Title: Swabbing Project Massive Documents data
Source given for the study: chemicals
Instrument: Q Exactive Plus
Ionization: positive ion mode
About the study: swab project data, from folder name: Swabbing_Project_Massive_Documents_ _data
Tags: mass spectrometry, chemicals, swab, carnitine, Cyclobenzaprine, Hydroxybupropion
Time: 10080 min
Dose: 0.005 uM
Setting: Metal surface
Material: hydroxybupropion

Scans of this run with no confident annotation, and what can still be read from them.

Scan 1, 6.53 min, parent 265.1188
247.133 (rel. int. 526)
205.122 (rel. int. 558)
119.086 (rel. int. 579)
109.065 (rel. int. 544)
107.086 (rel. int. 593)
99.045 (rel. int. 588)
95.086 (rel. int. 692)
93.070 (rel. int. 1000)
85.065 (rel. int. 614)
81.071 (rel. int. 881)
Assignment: Composition C13H17N2O4+; not identified further. This scan alone may not settle the call.
Peak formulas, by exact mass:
  119.086 = C9H11+
  109.065 = C7H9O+
  107.086 = C8H11+
  99.045 = C5H7O2+
  95.086 = C7H11+
  93.070 = C7H9+
  85.065 = C5H9O+
  81.071 = C6H9+

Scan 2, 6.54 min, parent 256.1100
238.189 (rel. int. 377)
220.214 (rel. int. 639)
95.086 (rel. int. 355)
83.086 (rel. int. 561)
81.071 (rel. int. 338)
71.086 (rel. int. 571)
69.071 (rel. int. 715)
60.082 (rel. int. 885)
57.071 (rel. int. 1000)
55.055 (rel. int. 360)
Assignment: Ion C13H19ClNO2+, likely [M+H]+ of C13H18ClNO2; structure open. This scan alone may not settle the call.
Peak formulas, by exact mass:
  95.086 = C7H11+
  83.086 = C6H11+
  81.071 = C6H9+
  71.086 = C5H11+
  69.071 = C5H9+
  60.082 = C3H10N+
  57.071 = C4H9+
  55.055 = C4H7+

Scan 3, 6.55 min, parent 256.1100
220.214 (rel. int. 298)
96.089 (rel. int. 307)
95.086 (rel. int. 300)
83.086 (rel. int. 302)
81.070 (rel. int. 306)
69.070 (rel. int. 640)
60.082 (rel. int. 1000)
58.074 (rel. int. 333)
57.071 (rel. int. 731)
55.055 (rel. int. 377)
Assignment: Ion C13H19ClNO2+, likely [M+H]+ of C13H18ClNO2; structure open. This scan alone may not settle the call.
Peak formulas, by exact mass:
  95.086 = C7H11+
  83.086 = C6H11+
  81.070 = C6H9+
  69.070 = C5H9+
  60.082 = C3H10N+
  57.071 = C4H9+
  55.055 = C4H7+
